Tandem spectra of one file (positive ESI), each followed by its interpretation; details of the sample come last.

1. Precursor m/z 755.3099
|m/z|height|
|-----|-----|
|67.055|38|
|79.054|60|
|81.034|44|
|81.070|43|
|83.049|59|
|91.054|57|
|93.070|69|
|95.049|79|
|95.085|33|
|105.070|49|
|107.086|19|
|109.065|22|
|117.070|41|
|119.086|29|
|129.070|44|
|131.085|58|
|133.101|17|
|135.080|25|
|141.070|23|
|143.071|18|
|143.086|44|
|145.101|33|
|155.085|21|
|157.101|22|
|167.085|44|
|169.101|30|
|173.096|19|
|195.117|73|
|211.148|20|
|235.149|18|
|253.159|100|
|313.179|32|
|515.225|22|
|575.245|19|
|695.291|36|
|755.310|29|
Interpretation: Ion formula probably C34H52NaO17+. This ion alone may not settle the call. Confidence 0.73. Elutes at 218 s.
Fragment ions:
67.055 C5H7+
79.054 C6H7+
81.034 C5H5O+
81.070 C6H9+
83.049 C5H7O+
91.054 C7H7+
93.070 C7H9+
95.049 C6H7O+
95.085 C7H11+
105.070 C8H9+
107.086 C8H11+
109.065 C7H9O+
117.070 C9H9+
119.086 C9H11+
129.070 C10H9+
131.085 C10H11+
133.101 C10H13+
135.080 C9H11O+
141.070 C11H9+
143.071 C7H11O3+
143.086 C11H11+
145.101 C11H13+
155.085 C12H11+
157.101 C12H13+
167.085 C13H11+
169.101 C13H13+
173.096 C12H13O+
195.117 C15H15+
211.148 C16H19+
235.149 C18H19+
253.159 C18H21O+
313.179 C20H25O3+
515.225 C26H36NaO9+
575.245 C28H40NaO11+
755.310 precursor

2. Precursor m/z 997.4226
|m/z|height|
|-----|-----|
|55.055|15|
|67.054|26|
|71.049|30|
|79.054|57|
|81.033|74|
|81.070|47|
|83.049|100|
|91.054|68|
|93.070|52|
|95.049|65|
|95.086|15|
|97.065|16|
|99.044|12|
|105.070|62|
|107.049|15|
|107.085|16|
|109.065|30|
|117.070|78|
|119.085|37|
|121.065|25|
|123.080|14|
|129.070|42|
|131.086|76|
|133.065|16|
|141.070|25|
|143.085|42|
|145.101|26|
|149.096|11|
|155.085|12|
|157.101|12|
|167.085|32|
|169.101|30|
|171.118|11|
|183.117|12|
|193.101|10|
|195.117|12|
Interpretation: By mass alone: 169.101 C13H13+, 157.101 C12H13+, 155.085 C12H11+, 145.101 C11H13+, 143.085 C11H11+, 141.070 C11H9+, 131.086 C10H11+, 129.070 C10H9+, 123.080 C8H11O+, 119.085 C9H11+, 117.070 C9H9+, 107.085 C8H11+, 107.049 C7H7O+, 105.070 C8H9+, 99.044 C5H7O2+, 95.086 C7H11+, 95.049 C6H7O+, 93.070 C7H9+, 91.054 C7H7+, 83.049 C5H7O+, 81.070 C6H9+, 81.033 C5H5O+, 79.054 C6H7+, 71.049 C4H7O+, 67.054 C5H7+, 55.055 C4H7+. Elutes at 221 s.

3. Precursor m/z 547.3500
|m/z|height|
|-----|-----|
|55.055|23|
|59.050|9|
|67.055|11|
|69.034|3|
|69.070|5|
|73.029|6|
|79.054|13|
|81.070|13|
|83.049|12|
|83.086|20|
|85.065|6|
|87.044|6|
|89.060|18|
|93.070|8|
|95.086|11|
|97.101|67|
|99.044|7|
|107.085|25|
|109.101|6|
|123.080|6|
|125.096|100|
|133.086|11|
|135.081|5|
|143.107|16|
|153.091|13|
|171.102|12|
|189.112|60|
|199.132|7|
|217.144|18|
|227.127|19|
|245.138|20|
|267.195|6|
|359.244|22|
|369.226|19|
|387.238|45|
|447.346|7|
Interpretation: Ion formula probably C28H51O10+. This ion alone may not settle the call. Confidence 0.68. Elutes at 222 s.
Fragment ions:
55.055 C4H7+
59.050 C3H7O+
67.055 C5H7+
69.070 C5H9+
73.029 C3H5O2+
79.054 C6H7+
81.070 C6H9+
83.049 C5H7O+
83.086 C6H11+
85.065 C5H9O+
87.044 C4H7O2+
89.060 C4H9O2+
93.070 C7H9+
95.086 C7H11+
97.101 C7H13+
99.044 C5H7O2+
107.085 C8H11+
109.101 C8H13+
123.080 C8H11O+
125.096 C8H13O+
133.086 C6H13O3+
135.081 C9H11O+
143.107 C8H15O2+
153.091 C9H13O2+
171.102 C9H15O3+
189.112 C9H17O4+
199.132 C11H19O3+
217.144 C11H21O4+
227.127 C12H19O4+
245.138 C12H21O5+
267.195 C16H27O3+
359.244 C19H35O6+
369.226 C20H33O6+
387.238 C20H35O7+

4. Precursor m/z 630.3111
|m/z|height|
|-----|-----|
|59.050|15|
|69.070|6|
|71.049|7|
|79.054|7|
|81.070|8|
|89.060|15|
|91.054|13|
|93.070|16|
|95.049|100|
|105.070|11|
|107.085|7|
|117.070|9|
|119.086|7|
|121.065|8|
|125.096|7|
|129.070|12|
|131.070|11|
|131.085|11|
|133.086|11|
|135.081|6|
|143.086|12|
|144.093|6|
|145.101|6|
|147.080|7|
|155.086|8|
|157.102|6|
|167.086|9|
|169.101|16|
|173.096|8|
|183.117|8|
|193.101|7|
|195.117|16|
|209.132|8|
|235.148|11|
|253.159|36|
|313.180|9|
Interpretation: Ion formula probably C30H48NO13+. Confidence 0.59. Elutes at 222 s.
Fragment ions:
59.050 C3H7O+
69.070 C5H9+
71.049 C4H7O+
79.054 C6H7+
81.070 C6H9+
89.060 C4H9O2+
91.054 C7H7+
93.070 C7H9+
95.049 C6H7O+
105.070 C8H9+
107.085 C8H11+
117.070 C9H9+
119.086 C9H11+
121.065 C8H9O+
125.096 C8H13O+
129.070 C10H9+
131.070 C6H11O3+
131.085 C10H11+
133.086 C6H13O3+
135.081 C9H11O+
143.086 C11H11+
145.101 C11H13+
147.080 C10H11O+
155.086 C12H11+
157.102 C12H13+
167.086 C13H11+
169.101 C13H13+
173.096 C12H13O+
183.117 C14H15+
193.101 C15H13+
195.117 C15H15+
209.132 C16H17+
235.148 C18H19+
253.159 C18H21O+
313.180 C20H25O3+

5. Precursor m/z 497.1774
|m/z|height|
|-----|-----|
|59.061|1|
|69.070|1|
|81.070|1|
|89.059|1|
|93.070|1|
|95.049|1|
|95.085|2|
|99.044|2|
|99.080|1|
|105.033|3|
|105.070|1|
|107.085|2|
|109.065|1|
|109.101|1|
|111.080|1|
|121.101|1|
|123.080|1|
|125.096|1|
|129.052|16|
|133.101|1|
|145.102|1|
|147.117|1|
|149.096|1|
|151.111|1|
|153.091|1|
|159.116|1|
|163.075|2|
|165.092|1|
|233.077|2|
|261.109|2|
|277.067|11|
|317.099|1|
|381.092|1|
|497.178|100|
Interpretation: Likely formula C25H30O9 ([M+Na]+, ion C25H30NaO9+). Confidence 0.72. Elutes at 223 s.
Fragment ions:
89.059 C4H9O2+
93.070 C7H9+
95.085 C7H11+
99.044 C5H7O2+
99.080 C6H11O+
105.033 C7H5O+
105.070 C8H9+
107.085 C8H11+
109.065 C7H9O+
109.101 C8H13+
111.080 C7H11O+
121.101 C9H13+
123.080 C8H11O+
125.096 C8H13O+
129.052 C4H10NaO3+
133.101 C10H13+
145.102 C11H13+
149.096 C10H13O+
151.111 C10H15O+
153.091 C9H13O2+
159.116 C12H15+
163.075 C10H11O2+
165.092 C10H13O2+
233.077 C11H14NaO4+
261.109 C13H18NaO4+
277.067 C12H14NaO6+
317.099 C15H18NaO6+
497.178 precursor

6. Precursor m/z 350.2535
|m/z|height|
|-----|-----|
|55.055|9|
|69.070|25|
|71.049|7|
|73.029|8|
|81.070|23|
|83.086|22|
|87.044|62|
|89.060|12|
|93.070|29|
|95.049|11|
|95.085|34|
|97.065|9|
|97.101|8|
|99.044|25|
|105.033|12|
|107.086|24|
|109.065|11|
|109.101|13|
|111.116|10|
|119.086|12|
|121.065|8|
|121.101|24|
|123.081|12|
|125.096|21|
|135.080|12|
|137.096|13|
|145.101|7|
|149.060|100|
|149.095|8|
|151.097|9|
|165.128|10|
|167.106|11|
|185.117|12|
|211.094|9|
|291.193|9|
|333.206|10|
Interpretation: Ion formula probably C17H36NO6+. Confidence 0.57. Elutes at 223 s.
Fragment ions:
55.055 C4H7+
69.070 C5H9+
71.049 C4H7O+
73.029 C3H5O2+
81.070 C6H9+
83.086 C6H11+
87.044 C4H7O2+
89.060 C4H9O2+
93.070 C7H9+
95.049 C6H7O+
95.085 C7H11+
97.065 C6H9O+
97.101 C7H13+
99.044 C5H7O2+
105.033 C7H5O+
107.086 C8H11+
109.065 C7H9O+
109.101 C8H13+
111.116 C8H15+
119.086 C9H11+
121.065 C8H9O+
121.101 C9H13+
123.081 C8H11O+
125.096 C8H13O+
135.080 C9H11O+
137.096 C9H13O+
145.101 C11H13+
149.060 C9H9O2+
149.095 C10H13O+
151.097 C6H15O4+
165.128 C11H17O+
167.106 C10H15O2+
185.117 C10H17O3+

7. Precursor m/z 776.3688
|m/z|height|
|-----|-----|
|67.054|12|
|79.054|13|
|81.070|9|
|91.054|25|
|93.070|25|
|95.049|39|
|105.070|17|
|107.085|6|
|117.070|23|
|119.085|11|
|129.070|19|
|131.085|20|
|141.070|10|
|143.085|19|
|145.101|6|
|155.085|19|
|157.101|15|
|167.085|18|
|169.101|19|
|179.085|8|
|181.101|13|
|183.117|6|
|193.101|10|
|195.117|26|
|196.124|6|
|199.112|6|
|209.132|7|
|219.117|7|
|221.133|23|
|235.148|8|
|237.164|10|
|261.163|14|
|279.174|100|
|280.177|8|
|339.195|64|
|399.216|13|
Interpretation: Likely formula C36H54O17 ([M+NH4]+, ion C36H58NO17+). Confidence 0.85. Elutes at 224 s.
Fragment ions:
67.054 C5H7+
79.054 C6H7+
81.070 C6H9+
91.054 C7H7+
93.070 C7H9+
95.049 C6H7O+
105.070 C8H9+
107.085 C8H11+
117.070 C9H9+
119.085 C9H11+
129.070 C10H9+
131.085 C10H11+
141.070 C11H9+
143.085 C11H11+
145.101 C11H13+
155.085 C12H11+
157.101 C12H13+
167.085 C13H11+
169.101 C13H13+
179.085 C14H11+
181.101 C14H13+
183.117 C14H15+
193.101 C15H13+
195.117 C15H15+
199.112 C14H15O+
209.132 C16H17+
219.117 C17H15+
221.133 C17H17+
235.148 C18H19+
237.164 C18H21+
261.163 C20H21+
279.174 C20H23O+
339.195 C22H27O3+
399.216 C24H31O5+

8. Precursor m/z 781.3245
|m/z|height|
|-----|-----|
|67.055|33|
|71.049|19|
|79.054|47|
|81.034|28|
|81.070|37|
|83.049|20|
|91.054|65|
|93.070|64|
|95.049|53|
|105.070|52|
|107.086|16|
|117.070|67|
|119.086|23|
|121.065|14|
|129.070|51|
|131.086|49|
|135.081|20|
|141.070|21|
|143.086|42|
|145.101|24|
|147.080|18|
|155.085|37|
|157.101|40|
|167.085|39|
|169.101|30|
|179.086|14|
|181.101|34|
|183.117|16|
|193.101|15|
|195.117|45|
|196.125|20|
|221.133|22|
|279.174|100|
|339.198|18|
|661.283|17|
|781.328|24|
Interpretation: Likely formula C36H54O17 ([M+Na]+, ion C36H54NaO17+). This ion alone may not settle the call. Confidence 0.79. Elutes at 225 s.
Fragment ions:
67.055 C5H7+
71.049 C4H7O+
79.054 C6H7+
81.034 C5H5O+
81.070 C6H9+
83.049 C5H7O+
91.054 C7H7+
93.070 C7H9+
95.049 C6H7O+
105.070 C8H9+
107.086 C8H11+
117.070 C9H9+
119.086 C9H11+
121.065 C8H9O+
129.070 C10H9+
131.086 C10H11+
135.081 C9H11O+
141.070 C11H9+
143.086 C11H11+
145.101 C11H13+
147.080 C10H11O+
155.085 C12H11+
157.101 C12H13+
167.085 C13H11+
169.101 C13H13+
179.086 C14H11+
181.101 C14H13+
183.117 C14H15+
193.101 C15H13+
195.117 C15H15+
196.125 C15H16+•
221.133 C17H17+
279.174 C20H23O+
781.328 precursor

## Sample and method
Source given for the study: environmental samples
MS platform: Q Exactive
Preparation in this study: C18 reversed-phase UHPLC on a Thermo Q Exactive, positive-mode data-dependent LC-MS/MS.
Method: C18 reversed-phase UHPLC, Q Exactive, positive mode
Dataset: EMP 500 Metabolomics
